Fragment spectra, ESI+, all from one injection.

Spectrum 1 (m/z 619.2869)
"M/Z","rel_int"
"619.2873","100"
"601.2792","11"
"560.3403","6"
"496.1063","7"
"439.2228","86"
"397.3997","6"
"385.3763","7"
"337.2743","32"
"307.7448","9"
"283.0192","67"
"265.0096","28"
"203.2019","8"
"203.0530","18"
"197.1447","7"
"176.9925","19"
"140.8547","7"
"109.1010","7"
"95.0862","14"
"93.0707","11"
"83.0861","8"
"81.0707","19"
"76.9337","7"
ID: A weak lead: LPI 18:2, C27H49O12P, [M+Na]+. (p = 0.61). Retention 9.3 min.
Annotated peaks: m/z 81.0707 C6H9+; m/z 83.0861 C6H11+; m/z 93.0707 C7H9+; m/z 95.0862 C7H11+; m/z 109.1010 C8H13+; m/z 176.9925 C3H7NaO5P+; m/z 203.0530 C6H12NaO6+; m/z 203.2019 C12H27O2+; m/z 265.0096 C6H11NaO8P+; m/z 283.0192 C6H13NaO9P+; m/z 337.2743 C21H37O3+; m/z 439.2228 C21H37NaO6P+; m/z 601.2792 C27H47NaO11P+; m/z 619.2873 precursor

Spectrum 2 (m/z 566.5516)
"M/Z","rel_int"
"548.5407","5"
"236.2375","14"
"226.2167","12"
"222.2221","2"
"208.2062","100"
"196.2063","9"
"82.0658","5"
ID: A weak lead: Cer 36:1;O2, C36H71NO3, [M+H]+. (p = 0.64). Retention 12.2 min.
Annotated peaks: m/z 82.0658 C5H8N+; m/z 196.2063 C13H26N+; m/z 208.2062 C14H26N+; m/z 226.2167 C14H28NO+; m/z 236.2375 C16H30N+; m/z 548.5407 C36H70NO2+

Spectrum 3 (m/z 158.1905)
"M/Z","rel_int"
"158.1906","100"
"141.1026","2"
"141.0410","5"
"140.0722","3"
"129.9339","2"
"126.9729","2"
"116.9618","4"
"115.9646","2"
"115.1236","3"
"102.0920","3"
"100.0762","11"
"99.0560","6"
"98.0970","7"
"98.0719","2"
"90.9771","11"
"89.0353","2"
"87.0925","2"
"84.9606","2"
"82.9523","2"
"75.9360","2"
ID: Best ion formula, uncertain: C10H24N+. A better scan would help confirm this. Retention 14.1 min.

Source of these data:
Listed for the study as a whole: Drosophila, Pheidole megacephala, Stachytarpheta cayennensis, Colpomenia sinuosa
MS platform: Q Exactive
Latitude and longitude as deposited: 21.62 N, 158.02 W
Method: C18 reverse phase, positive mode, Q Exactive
Extract: methanol-water (4:1)
Material: insect
Study: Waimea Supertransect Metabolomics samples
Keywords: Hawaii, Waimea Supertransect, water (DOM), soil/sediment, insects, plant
